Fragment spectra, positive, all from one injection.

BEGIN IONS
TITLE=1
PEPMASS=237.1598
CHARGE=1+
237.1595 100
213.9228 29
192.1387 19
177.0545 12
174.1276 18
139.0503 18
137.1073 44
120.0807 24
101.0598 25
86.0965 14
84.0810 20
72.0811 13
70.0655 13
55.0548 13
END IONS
Best ion formula, uncertain: C13H21N2O2+. A better scan would help confirm this. Observed at 80 s.
Peaks: m/z 237.1595 precursor; m/z 192.1387 C12H18NO+ loss of CH3NO; m/z 174.1276 C12H16N+ loss of CH5NO2; m/z 139.0503 C6H7N2O2+ loss of C7H14; m/z 137.1073 C8H13N2+; m/z 120.0807 C8H10N+; m/z 101.0598 C5H9O2+; m/z 86.0965 C5H12N+; m/z 84.0810 C5H10N+; m/z 72.0811 C4H10N+; m/z 70.0655 C4H8N+; m/z 55.0548 C4H7+

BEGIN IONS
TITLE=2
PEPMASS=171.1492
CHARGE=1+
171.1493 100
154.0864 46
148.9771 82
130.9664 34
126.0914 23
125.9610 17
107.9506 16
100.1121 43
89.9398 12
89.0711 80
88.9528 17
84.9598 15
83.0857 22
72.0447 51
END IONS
Best ion formula, uncertain: C9H19N2O+. Observed at 80 s.

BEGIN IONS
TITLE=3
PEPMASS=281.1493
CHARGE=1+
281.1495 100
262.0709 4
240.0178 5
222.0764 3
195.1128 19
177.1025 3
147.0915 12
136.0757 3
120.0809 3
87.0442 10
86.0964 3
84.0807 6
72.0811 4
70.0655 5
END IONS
Ion C14H21N2O4+, likely [M+H]+ of C14H20N2O4; structure open. A better scan would help confirm this. Observed at 79 s.
Peaks: m/z 281.1495 precursor; m/z 222.0764 C11H12NO4+ loss of C3H9N; m/z 195.1128 C10H15N2O2+ loss of C4H6O2; m/z 177.1025 C10H13N2O+; m/z 147.0915 C9H11N2+; m/z 136.0757 C8H10NO+; m/z 120.0809 C8H10N+; m/z 87.0442 C4H7O2+; m/z 86.0964 C5H12N+; m/z 84.0807 C5H10N+; m/z 72.0811 C4H10N+; m/z 70.0655 C4H8N+

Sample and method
Organism: Mus musculus
MS platform: Q Exactive
Preparation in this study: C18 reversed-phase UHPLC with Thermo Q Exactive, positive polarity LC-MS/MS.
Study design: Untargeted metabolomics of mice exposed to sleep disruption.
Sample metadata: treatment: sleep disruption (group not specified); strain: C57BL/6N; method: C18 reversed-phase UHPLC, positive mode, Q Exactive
Title: ONR MouseStudy
Repository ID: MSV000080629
